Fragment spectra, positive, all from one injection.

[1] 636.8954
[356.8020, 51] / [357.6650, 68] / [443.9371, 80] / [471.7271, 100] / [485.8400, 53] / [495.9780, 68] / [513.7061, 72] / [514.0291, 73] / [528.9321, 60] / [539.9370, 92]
Reads as inorganic or metal-containing ion. Estimated probability 0.65. Retention time: 38.8 min.

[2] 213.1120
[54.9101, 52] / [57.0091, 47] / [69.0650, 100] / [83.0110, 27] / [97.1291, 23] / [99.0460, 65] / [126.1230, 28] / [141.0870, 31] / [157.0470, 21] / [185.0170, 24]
Unknown. Retention time: 38.8 min.

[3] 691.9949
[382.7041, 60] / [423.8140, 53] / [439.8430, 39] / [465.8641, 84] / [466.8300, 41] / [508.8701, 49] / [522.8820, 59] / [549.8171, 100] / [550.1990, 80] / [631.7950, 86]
Reads as inorganic or metal-containing ion. Estimated probability 0.65. Retention time: 38.7 min.

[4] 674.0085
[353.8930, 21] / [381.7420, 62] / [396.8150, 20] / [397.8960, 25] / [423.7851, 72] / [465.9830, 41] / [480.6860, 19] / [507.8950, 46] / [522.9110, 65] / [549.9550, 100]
Reads as inorganic or metal-containing ion. Estimated probability 0.65. Retention time: 38.8 min.

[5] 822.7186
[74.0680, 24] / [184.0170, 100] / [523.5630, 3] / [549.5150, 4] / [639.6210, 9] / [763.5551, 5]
Tentative composition C50H96NO7+. This ion alone may not settle the call. Retention time: 38.7 min.

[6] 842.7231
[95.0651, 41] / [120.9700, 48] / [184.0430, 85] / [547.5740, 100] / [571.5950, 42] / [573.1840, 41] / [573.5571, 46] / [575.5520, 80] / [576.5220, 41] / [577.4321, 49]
Tentative composition C53H96NO6+. Much of the strong signal is not assigned to this ion. Retention time: 38.7 min.

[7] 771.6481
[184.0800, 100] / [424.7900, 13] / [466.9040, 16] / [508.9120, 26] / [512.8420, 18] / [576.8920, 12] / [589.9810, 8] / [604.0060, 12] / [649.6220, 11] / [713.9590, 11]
Tentative composition C47H88NaO6+. This scan alone may not settle the call. Much of the strong signal is not assigned to this ion. Retention time: 38.8 min.

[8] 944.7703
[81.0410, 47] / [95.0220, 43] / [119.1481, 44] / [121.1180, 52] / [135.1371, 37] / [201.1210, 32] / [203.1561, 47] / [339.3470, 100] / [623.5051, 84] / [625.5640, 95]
Ion formula C61H102NO6+; adduct and structure open. Retention time: 38.7 min.

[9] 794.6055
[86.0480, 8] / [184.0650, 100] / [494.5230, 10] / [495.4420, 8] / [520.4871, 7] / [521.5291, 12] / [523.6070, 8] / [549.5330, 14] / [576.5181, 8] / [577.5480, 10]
A weak lead: PC 38:3, C46H86NO8P, [M+H-H2O]+. Estimated probability 0.57. Retention time: 38.8 min.
Assigned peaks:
521.5291 C35H69O2+
520.4871 C37H62N+

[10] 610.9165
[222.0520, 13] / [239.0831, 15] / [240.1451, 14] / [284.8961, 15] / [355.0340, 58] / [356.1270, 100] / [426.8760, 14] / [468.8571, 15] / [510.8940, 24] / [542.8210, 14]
Reads as inorganic or metal-containing ion. Estimated probability 0.65. Retention time: 38.7 min.

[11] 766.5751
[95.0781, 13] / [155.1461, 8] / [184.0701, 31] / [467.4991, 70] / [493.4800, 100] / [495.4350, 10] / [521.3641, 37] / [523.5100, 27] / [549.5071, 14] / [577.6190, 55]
Tentative composition C44H81NO7P+. Retention time: 38.7 min.

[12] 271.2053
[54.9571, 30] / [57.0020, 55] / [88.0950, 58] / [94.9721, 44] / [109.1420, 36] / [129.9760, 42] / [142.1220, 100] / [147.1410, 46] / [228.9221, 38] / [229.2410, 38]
Unassigned. Retention time: 38.8 min.

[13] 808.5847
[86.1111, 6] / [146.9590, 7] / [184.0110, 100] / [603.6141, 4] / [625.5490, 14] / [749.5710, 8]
Tentative composition C46H83NO8P+. This scan alone may not settle the call. Much of the strong signal is not assigned to this ion. Retention time: 38.6 min.

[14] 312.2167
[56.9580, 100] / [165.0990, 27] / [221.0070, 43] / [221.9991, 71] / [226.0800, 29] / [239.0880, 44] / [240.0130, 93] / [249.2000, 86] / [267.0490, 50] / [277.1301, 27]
Tentative composition C17H30NO4+. Much of the strong signal is not assigned to this ion. Retention time: 38.7 min.

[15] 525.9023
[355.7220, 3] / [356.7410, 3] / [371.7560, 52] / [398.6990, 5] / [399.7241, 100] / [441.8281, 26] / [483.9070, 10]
Reads as inorganic or metal-containing ion. Estimated probability 0.65. Retention time: 38.7 min.

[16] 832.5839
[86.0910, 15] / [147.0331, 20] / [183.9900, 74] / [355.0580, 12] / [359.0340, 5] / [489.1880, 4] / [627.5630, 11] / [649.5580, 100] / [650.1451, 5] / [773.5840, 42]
Tentative composition C46H84NNaO8P+. This scan alone may not settle the call. Retention time: 38.7 min.

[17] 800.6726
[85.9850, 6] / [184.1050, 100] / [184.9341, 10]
Tentative composition C46H92N2O6P+. What was isolated is the M+1 isotope of that ion. Retention time: 38.8 min.

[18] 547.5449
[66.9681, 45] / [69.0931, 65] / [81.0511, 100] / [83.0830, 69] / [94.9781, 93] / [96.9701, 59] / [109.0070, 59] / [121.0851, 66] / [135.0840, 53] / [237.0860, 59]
Unassigned. Retention time: 38.7 min.

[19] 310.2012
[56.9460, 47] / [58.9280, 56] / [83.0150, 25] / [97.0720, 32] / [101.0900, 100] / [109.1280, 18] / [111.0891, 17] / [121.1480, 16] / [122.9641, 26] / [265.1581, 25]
Tentative composition C17H28NO4+. Much of the strong signal is not assigned to this ion. Retention time: 38.7 min.

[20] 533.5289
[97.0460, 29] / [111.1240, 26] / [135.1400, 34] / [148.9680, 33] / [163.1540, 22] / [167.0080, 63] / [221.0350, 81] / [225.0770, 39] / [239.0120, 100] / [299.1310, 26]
Tentative composition C36H69O2+. Much of the strong signal is not assigned to this ion. Retention time: 38.8 min.

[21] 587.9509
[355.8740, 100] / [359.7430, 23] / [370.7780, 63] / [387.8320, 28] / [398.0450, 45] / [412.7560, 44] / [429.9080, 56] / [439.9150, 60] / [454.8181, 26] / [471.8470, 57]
Reads as inorganic or metal-containing ion. Estimated probability 0.65. Retention time: 38.8 min.

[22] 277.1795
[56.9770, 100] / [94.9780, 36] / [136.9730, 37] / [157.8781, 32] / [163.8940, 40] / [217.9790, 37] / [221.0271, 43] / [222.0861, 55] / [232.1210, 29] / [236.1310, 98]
Neutral losses: C2H7N to 232.1210. Retention time: 38.8 min.

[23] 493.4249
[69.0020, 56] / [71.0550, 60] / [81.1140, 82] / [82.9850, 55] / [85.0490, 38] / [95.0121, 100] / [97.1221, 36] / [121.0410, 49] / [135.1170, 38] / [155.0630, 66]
No confident match or formula. Retention time: 38.7 min.

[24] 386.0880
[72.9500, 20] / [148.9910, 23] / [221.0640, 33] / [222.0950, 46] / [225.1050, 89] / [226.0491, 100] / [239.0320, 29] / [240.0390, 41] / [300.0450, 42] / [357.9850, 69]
Not annotated. Retention time: 38.8 min.

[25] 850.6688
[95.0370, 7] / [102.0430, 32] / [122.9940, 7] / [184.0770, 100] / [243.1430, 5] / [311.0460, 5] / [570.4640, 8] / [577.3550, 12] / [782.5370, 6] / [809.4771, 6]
Tentative composition C50H93NO7P+. Retention time: 38.8 min.

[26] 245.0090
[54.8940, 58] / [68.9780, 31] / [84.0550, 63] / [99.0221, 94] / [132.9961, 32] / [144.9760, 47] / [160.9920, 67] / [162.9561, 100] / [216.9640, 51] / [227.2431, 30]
Unassigned. Retention time: 38.7 min.

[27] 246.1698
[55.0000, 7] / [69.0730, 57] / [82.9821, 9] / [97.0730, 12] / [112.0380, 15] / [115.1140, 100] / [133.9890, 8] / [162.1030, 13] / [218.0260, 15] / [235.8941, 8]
Tentative composition C12H24NO4+. Much of the strong signal is not assigned to this ion. Retention time: 38.8 min.

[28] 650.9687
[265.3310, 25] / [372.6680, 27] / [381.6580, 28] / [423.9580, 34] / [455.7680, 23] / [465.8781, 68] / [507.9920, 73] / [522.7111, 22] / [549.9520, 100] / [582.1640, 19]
Reads as inorganic or metal-containing ion. Estimated probability 0.65. Retention time: 38.8 min.

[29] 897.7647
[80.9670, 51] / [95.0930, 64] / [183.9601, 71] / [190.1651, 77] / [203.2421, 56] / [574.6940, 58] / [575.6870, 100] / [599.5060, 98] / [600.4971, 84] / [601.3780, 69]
Tentative composition C56H101N2O6+. This ion alone may not settle the call. Retention time: 38.7 min.

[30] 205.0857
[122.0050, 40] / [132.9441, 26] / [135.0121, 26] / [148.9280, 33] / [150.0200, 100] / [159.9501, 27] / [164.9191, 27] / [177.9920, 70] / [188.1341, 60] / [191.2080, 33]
No confident match or formula. Retention time: 38.8 min.

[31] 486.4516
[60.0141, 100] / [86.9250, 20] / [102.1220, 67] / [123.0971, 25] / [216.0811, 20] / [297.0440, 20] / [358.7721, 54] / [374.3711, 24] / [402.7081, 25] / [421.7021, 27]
Tentative composition C29H60NO4+. Much of the strong signal is not assigned to this ion. Retention time: 38.7 min.

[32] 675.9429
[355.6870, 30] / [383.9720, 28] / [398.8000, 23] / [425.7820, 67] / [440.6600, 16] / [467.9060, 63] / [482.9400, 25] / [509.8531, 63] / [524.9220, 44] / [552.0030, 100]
Reads as inorganic or metal-containing ion. Estimated probability 0.65. Retention time: 38.7 min.

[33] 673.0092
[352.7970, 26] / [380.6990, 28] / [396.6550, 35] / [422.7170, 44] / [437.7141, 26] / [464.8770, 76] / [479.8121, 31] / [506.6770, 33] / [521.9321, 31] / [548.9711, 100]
Reads as inorganic or metal-containing ion. Estimated probability 0.65. Retention time: 38.8 min.

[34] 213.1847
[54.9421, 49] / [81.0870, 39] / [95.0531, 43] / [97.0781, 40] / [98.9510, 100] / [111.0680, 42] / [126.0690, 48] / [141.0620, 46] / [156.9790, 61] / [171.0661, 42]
Not annotated. Retention time: 38.7 min.

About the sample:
Organism or sample type: Homo sapiens
MS platform: Orbitrap Eclipse
Preparation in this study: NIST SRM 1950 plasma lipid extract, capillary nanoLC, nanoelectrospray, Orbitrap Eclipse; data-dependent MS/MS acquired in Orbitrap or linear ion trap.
Method: MS/MS in quadrupole linear ion trap
Material: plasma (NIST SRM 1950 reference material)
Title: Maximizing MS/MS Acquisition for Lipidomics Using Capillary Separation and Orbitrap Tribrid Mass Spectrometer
Tags: lipidomics, nanoLC, tribrid instrument
Accession: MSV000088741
